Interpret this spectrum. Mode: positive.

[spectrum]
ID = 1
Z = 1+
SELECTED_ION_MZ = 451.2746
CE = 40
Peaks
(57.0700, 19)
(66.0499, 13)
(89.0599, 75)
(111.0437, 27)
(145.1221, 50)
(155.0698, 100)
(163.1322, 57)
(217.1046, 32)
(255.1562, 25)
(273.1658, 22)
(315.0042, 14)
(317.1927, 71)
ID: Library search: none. No formula scored well. By mass alone: 145.1221 C8H17O2+, 89.0599 C4H9O2+, 57.0700 C4H9+. Possible markers: 89.0599 (polyethylene glycol unit). RT 6.2 min.

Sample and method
Organism or sample type: Homo sapiens
Acquired on: Thermo Orbitrap Exploris 120
Method: positive ion mode, C18
Material: whole blood
This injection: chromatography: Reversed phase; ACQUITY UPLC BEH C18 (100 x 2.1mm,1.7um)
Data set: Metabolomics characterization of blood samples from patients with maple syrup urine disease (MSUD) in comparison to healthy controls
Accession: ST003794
